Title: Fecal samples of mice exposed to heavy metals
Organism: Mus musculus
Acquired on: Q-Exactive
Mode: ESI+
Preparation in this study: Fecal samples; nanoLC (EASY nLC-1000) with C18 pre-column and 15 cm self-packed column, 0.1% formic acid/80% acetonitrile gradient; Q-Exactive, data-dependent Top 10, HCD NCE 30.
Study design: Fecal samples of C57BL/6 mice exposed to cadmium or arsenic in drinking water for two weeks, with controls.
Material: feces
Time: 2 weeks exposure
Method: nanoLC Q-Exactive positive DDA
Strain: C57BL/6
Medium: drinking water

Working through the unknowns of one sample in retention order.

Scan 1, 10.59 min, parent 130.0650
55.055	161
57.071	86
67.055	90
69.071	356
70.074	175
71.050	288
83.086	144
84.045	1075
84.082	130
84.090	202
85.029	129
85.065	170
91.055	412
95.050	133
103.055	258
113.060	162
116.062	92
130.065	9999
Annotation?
Tentative composition C9H8N+.

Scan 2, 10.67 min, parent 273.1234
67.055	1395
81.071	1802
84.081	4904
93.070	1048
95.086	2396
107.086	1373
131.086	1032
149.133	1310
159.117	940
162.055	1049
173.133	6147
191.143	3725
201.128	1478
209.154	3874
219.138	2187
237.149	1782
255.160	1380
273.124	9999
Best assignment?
C15H17N2O3+; most likely C15H16N2O3 as [M+H]+. No structure assigned. A better scan would help confirm this.
Assigned peaks: 273.124: C15H17N2O3+ (precursor); 201.128: C14H17O+ (CN2O2 lost); 173.133: C13H17+ (C2N2O3 lost); 162.055: C9H8NO2+; 159.117: C12H15+; 131.086: C10H11+; 107.086: C8H11+; 95.086: C7H11+; 93.070: C7H9+; 84.081: C5H10N+; 81.071: C6H9+; 67.055: C5H7+

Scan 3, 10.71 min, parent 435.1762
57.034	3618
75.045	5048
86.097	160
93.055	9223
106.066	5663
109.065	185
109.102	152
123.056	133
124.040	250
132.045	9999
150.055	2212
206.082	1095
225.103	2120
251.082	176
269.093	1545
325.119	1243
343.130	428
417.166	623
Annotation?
C21H27N2O8+; most likely C21H26N2O8 as [M+H]+. No structure assigned.
Possible structures for C21H26N2O8 [M+H]+ (probability): O=C(Nc1ccc(Cc2ccc(NC(=O)OCC(O)CO)cc2)cc1)OCC(O)CO (in silico): 0.20; O=C(Nc1ccc(Cc2ccc(NC(=O)OC(CO)CO)cc2)cc1)OC(CO)CO: 0.03; not listed: 0.77
Assigned peaks: 417.166: C21H25N2O7+ (H2O lost); 343.130: C18H19N2O5+ (C3H8O3 lost); 325.119: C18H17N2O4+; 269.093: C15H13N2O3+; 225.103: C14H13N2O+; 206.082: C11H12NO3+; 150.055: C8H8NO2+; 132.045: C8H6NO+; 106.066: C7H8N+; 93.055: C3H9O3+; 75.045: C3H7O2+; 57.034: C3H5O+

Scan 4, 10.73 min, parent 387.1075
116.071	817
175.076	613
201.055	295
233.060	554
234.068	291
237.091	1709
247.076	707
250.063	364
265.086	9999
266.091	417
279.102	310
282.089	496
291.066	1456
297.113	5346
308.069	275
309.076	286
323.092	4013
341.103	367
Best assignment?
Tentatively DCA-CC, COc1cc(C2Oc3c(OC)cc(C=CC(=O)O)cc3C2C(=O)O)ccc1O or a related isomer (C20H18O8, [M+H]+).
Possible structures for C20H18O8 [M+H]+ (probability): COc1cc(C=C2C(=O)OC(c3ccc(O)c(OC)c3)C2C(=O)O)ccc1O: 0.08; COc1cc(C=C(C(=O)O)C(=Cc2ccc(O)c(OC)c2)C(=O)O)ccc1O: 0.06; DCA-CC, COc1cc(C2Oc3c(OC)cc(C=CC(=O)O)cc3C2C(=O)O)ccc1O: 0.05; COc1cc(C=C(C(=O)O)c2c(C=CC(=O)O)ccc(OC)c2O)ccc1O: 0.03; not listed: 0.78
Assigned peaks: 323.092: C19H15O5+ (CH2O2 + H2O lost); 297.113: C18H17O4+ (C2H2O4 lost); 291.066: C18H11O4+ (C2H8O4 lost); 265.086: C17H13O3+; 247.076: C17H11O2+; 237.091: C16H13O2+; 233.060: C16H9O2+; 175.076: C11H11O2+

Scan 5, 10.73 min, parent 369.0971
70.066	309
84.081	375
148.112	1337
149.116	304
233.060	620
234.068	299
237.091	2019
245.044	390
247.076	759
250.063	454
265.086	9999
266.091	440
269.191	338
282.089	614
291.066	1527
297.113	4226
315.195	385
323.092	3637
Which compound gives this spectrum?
Tentative composition C20H17O7+.
Possible structures for C20H18O8 [M+H-H2O]+ (probability): DCA-CC, COc1cc(C2Oc3c(OC)cc(C=CC(=O)O)cc3C2C(=O)O)ccc1O: 0.09; COc1cc(C=C2C(=O)OC(c3ccc(O)c(OC)c3)C2C(=O)O)ccc1O: 0.07; Dehydrodiferulic dilactone, COc1cc(C2OC(=O)C3C(c4ccc(O)c(OC)c4)OC(=O)C23)ccc1O: 0.07; COc1cc(C=C(C(=O)O)C(=Cc2ccc(O)c(OC)c2)C(=O)O)ccc1O: 0.03; not listed: 0.74
Assigned peaks: 323.092: C19H15O5+ (CH2O2 lost); 297.113: C18H17O4+ (C2O3 lost); 291.066: C18H11O4+ (C2H6O3 lost); 265.086: C17H13O3+; 247.076: C17H11O2+; 237.091: C16H13O2+; 233.060: C16H9O2+

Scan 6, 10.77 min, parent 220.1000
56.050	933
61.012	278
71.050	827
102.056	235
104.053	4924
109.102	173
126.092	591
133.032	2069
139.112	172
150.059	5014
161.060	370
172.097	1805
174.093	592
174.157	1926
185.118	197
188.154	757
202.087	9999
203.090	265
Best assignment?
C9H18NO3S+; most likely C9H17NO3S as [M+H]+. No structure assigned.
Possible structures for C9H17NO3S [M+H]+ (probability): Met-C4:0, CCCC(=O)NC(CCSC)C(=O)O: 0.19; not listed: 0.81
Assigned peaks: 172.097: C8H14NO3+ (CH4S lost); 150.059: C5H12NO2S+ (C4H6O lost); 133.032: C5H9O2S+ (C4H9NO lost); 126.092: C7H12NO+ (C2H6O2S lost); 104.053: C4H10NS+; 71.050: C4H7O+; 56.050: C3H6N+

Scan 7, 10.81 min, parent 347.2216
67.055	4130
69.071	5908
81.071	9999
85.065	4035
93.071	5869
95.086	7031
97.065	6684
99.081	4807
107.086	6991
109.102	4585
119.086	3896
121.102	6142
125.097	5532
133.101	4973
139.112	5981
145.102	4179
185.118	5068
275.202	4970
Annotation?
Small ions: 145.102 C11H13+, 133.101 C10H13+, 121.102 C9H13+, 119.086 C9H11+, 109.102 C8H13+, 107.086 C8H11+, 99.081 C6H11O+, 97.065 C6H9O+, 95.086 C7H11+, 93.071 C7H9+, 85.065 C5H9O+, 81.071 C6H9+, 69.071 C5H9+, 67.055 C5H7+.

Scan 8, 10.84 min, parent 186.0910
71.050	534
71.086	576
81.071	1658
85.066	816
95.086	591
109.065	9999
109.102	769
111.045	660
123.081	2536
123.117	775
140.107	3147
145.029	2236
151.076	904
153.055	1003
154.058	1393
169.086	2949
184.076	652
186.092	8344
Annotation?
Small ions: 123.117 C9H15+, 111.045 C6H7O2+, 109.102 C8H13+, 95.086 C7H11+, 85.066 C5H9O+, 81.071 C6H9+, 71.086 C5H11+, 71.050 C4H7O+.

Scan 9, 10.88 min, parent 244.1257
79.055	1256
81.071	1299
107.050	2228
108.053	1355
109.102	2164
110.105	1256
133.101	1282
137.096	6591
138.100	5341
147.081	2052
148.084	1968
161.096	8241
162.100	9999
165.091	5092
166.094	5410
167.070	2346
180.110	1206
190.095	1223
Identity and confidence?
Tentative composition C12H19O5+. The selected precursor is its M+1 isotope peak.

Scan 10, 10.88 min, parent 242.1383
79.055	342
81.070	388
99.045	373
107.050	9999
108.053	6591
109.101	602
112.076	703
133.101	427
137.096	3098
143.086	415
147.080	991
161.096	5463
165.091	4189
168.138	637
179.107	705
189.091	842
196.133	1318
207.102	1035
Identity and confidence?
Tentative composition C12H20NO4+.
Assigned peaks: 207.102: C12H15O3+ (H2O + NH3 lost); 196.133: C11H18NO2+ (CH2O2 lost); 189.091: C12H13O2+ (2 H2O + NH3 lost); 179.107: C11H15O2+ (CH5NO2 lost); 168.138: C10H18NO+ (C2H2O3 lost); 165.091: C10H13O2+ (C2H7NO2 lost); 161.096: C11H13O+ (CH7NO3 lost); 147.080: C10H11O+ (C2H9NO3 lost); 143.086: C11H11+ (CH9NO4 lost); 137.096: C9H13O+; 133.101: C10H13+; 112.076: C6H10NO+; 109.101: C8H13+; 107.050: C7H7O+

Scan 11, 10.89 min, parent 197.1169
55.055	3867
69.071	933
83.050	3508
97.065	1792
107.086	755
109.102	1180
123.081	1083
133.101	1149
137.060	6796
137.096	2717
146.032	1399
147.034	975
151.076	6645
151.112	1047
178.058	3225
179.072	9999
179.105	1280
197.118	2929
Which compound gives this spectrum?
Composition C11H17O3+; not identified further.
Assigned peaks: 197.118: C11H17O3+ (precursor); 151.112: C10H15O+ (CH2O2 lost); 151.076: C9H11O2+ (C2H6O lost); 137.096: C9H13O+ (C2H4O2 lost); 137.060: C8H9O2+ (C3H8O lost); 133.101: C10H13+ (CH2O2 + H2O lost); 123.081: C8H11O+ (C3H6O2 lost); 109.102: C8H13+ (C3H4O3 lost); 107.086: C8H11+ (C3H6O3 lost); 97.065: C6H9O+; 83.050: C5H7O+; 69.071: C5H9+; 55.055: C4H7+

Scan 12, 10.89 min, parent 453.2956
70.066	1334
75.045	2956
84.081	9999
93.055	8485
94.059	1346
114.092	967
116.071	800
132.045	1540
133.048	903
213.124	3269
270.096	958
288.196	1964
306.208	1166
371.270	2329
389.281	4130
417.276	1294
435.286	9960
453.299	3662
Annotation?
C24H41N2O6+; most likely C24H40N2O6 as [M+H]+. No structure assigned.
Assigned peaks: 453.299: C24H41N2O6+ (precursor); 435.286: C24H39N2O5+ (H2O lost); 417.276: C24H37N2O4+ (2 H2O lost); 389.281: C23H37N2O3+ (CH2O2 + H2O lost); 371.270: C23H35N2O2+ (CH6O4 lost); 306.208: C18H28NO3+; 288.196: C18H26NO2+; 213.124: C10H17N2O3+; 132.045: C8H6NO+; 116.071: C5H10NO2+; 114.092: C6H12NO+; 93.055: C3H9O3+; 84.081: C5H10N+; 75.045: C3H7O2+; 70.066: C4H8N+

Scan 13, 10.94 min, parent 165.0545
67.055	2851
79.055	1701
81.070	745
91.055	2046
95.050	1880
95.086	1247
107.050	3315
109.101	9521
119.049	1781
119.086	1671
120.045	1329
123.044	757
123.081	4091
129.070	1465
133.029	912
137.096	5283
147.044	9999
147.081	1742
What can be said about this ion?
Tentative composition C9H9O3+. Some main peaks are unassigned, so the spectrum may be mixed.

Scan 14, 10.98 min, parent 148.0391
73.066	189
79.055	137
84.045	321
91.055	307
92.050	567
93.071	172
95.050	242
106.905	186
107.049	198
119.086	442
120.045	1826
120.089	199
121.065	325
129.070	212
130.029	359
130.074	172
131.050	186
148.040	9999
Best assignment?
Composition C8H6NO2+; not identified further.

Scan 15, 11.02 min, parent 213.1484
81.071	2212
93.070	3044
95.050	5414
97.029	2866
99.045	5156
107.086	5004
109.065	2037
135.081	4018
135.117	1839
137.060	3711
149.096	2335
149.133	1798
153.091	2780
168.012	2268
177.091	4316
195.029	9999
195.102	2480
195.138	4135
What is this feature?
C12H21O3+; most likely C12H20O3 as [M+H]+. No structure assigned.
Assigned peaks: 195.138: C12H19O2+ (H2O lost); 153.091: C9H13O2+ (C3H8O lost); 149.133: C11H17+ (CH2O2 + H2O lost); 149.096: C10H13O+ (C2H8O2 lost); 135.117: C10H15+ (C2H6O3 lost); 135.081: C9H11O+ (C3H10O2 lost); 109.065: C7H9O+; 107.086: C8H11+; 99.045: C5H7O2+; 97.029: C5H5O2+; 95.050: C6H7O+; 93.070: C7H9+; 81.071: C6H9+
